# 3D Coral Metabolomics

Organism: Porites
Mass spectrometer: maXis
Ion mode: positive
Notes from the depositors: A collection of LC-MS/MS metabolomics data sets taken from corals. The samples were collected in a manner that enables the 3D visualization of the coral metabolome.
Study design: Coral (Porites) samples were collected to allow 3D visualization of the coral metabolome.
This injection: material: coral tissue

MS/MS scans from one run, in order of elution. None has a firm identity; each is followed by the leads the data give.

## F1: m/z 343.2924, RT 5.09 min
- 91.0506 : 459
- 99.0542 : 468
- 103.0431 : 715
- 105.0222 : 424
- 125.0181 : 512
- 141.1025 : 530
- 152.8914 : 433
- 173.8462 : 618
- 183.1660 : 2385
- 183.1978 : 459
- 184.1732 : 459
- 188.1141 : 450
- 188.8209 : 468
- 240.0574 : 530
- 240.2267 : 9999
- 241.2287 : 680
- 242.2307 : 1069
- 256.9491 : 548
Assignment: The ion is C19H39N2O3+. A better scan would help confirm this. Much of the strong signal is not assigned to this ion.

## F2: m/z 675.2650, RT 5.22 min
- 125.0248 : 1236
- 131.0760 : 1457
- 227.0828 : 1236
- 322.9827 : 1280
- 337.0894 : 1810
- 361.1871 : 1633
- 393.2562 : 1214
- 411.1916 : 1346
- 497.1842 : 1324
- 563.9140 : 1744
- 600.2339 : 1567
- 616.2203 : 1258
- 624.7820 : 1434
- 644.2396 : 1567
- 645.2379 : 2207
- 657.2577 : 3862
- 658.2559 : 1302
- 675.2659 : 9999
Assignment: Neutral losses: H2O to 657.2577, C2H5NO2 to 600.2339. No formula scored well. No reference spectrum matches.

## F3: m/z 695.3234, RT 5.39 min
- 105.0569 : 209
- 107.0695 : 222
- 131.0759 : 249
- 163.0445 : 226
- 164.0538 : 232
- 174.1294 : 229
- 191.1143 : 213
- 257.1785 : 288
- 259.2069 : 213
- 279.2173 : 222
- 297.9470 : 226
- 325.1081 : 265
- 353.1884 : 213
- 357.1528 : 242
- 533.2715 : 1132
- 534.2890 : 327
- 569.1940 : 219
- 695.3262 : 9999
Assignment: Neutral losses: C6H10O5 to 533.2715. Small ions: 107.0695 C4H11O3+. No formula scored well. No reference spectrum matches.

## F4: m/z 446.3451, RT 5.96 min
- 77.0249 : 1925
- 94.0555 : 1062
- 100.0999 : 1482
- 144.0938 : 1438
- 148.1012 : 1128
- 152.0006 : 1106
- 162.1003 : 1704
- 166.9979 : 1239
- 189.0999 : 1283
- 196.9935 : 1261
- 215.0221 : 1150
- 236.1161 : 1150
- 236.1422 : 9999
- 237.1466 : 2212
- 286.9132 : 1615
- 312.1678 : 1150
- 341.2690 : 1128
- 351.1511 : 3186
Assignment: Tentative composition C24H48NO6+. A better scan would help confirm this.

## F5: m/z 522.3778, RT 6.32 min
- 117.9240 : 816
- 127.0290 : 920
- 128.0483 : 1113 C9H6N+
- 131.0601 : 979
- 133.0867 : 920
- 145.0404 : 875
- 145.0954 : 846
- 146.0525 : 934
- 148.9838 : 1039
- 236.1429 : 9999 C17H18N+
- 237.1480 : 1379
- 307.1933 : 861
- 341.1698 : 979
- 368.7101 : 875
- 478.6945 : 831
- 497.2198 : 905
- 504.3629 : 920
- 522.3774 : 2627 C30H52NO6+ (precursor)
Assignment: Tentative composition C30H52NO6+. Estimated probability 0.65.

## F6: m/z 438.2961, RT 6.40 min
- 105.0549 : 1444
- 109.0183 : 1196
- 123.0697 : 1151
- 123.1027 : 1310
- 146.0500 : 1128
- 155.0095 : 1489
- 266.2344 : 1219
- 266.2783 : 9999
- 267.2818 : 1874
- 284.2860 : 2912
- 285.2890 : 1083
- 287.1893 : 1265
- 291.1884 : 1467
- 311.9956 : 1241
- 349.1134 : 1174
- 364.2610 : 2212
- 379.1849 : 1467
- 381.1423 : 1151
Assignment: Tentative composition C21H45NO6P+. A better scan would help confirm this.

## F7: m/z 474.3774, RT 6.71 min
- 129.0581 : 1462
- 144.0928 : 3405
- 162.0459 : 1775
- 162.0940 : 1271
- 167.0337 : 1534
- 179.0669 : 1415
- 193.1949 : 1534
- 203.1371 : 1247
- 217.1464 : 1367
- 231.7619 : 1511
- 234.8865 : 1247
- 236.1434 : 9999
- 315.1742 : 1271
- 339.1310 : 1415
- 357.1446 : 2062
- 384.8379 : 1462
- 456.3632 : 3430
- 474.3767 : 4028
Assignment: Tentative composition C26H52NO6+. A better scan would help confirm this.

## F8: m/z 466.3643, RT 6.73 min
- 108.9893 : 787
- 147.1092 : 746
- 150.0604 : 5507
- 153.0096 : 814
- 164.9158 : 707
- 168.0232 : 1000
- 168.0696 : 9999
- 168.0993 : 707
- 169.0713 : 1614
- 308.7877 : 800
- 322.1046 : 947
- 326.1236 : 746
- 344.1689 : 800
- 379.1812 : 733
- 448.3535 : 2773 C24H51NO4P+
- 449.3430 : 733
- 450.3481 : 707
- 466.3686 : 2773 C24H53NO5P+ (precursor)
Assignment: Tentative composition C24H53NO5P+. A better scan would help confirm this. Estimated probability 0.71.

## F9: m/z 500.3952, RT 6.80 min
- 102.0447 : 723
- 118.0775 : 735
- 133.0661 : 809
- 144.0909 : 1005
- 146.9769 : 784
- 164.9823 : 748
- 195.0037 : 748
- 206.1690 : 760
- 222.8818 : 821
- 236.1444 : 9999 C17H18N+
- 237.1446 : 1863
- 238.1489 : 748
- 281.1177 : 784
- 357.1977 : 796
- 439.3969 : 735
- 445.2778 : 845
- 482.3790 : 1213
- 500.3930 : 7109
Assignment: Tentative composition C28H54NO6+. Estimated probability 0.90.

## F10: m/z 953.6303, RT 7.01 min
- 95.0820 : 657
- 104.0953 : 720
- 160.0227 : 608
- 295.2117 : 682 C14H31O6+
- 445.2693 : 1576
- 446.2730 : 633
- 488.3101 : 9999
- 489.3148 : 2333
- 490.3212 : 968
- 510.2883 : 1824
- 532.2390 : 757
- 564.8111 : 620
- 568.2574 : 720
- 718.1495 : 707
- 799.9748 : 620
- 801.0378 : 645
- 889.0443 : 633
- 897.0639 : 633
Assignment: A weak lead: LPE O-18:1, C23H48NO6P, [2M+Na]+. This ion alone may not settle the call. Estimated probability 0.54.

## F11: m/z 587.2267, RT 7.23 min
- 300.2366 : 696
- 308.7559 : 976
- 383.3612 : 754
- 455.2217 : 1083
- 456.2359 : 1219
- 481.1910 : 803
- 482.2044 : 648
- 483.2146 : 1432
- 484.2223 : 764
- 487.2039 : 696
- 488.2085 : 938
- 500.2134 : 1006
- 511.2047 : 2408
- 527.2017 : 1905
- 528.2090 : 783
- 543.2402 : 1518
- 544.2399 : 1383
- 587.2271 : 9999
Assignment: Neutral losses: CO2 to 543.2402. No formula scored well. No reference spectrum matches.

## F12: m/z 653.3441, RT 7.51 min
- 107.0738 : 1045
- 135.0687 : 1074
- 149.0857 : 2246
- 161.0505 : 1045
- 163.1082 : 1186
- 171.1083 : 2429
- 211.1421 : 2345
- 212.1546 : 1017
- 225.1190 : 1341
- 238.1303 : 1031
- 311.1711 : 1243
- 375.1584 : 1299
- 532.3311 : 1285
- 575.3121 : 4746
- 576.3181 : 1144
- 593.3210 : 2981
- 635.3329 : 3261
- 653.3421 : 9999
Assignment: Neutral losses: H2O to 635.3329, C2H4O2 to 593.3210. Ranked ion formulas (unconfirmed): C33H53N2O9S+ (94% of fragment height). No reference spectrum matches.

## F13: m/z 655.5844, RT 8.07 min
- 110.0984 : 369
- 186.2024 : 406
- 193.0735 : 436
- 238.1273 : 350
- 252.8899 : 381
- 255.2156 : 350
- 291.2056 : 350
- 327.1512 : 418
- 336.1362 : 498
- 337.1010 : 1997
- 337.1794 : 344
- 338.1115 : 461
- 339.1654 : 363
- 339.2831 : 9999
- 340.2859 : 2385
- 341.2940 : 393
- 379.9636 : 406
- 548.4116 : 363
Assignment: Tentative composition C38H80NaO6+. A better scan would help confirm this. Much of the strong signal is not assigned to this ion.

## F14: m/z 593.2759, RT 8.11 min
- 147.1067 : 419
- 163.9165 : 559
- 249.1043 : 399 C16H13N2O+
- 281.2942 : 399
- 460.2314 : 1257
- 461.2292 : 406 C29H33O5+
- 462.2416 : 419
- 487.2496 : 972
- 491.2274 : 665 C27H31N4O5+
- 505.2589 : 399 C32H33N4O2+
- 532.2393 : 399
- 533.2541 : 3186 C33H33N4O3+
- 534.2527 : 2142
- 575.2650 : 439 C35H35N4O4+
- 590.2388 : 532
- 591.2603 : 1949
- 591.3703 : 453
- 593.2741 : 9999 C35H37N4O5+ (precursor)
Assignment: Tentative composition C35H37N4O5+. Estimated probability 0.78.

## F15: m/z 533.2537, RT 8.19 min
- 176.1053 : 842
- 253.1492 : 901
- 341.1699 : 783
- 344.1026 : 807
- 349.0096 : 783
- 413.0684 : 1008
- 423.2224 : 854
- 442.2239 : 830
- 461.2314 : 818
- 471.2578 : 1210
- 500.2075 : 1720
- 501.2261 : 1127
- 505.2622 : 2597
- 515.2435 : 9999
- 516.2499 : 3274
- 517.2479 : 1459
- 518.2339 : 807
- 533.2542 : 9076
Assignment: Neutral losses: H2O to 515.2435, CO to 505.2622, CH4O to 501.2261. No formula scored well. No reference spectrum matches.
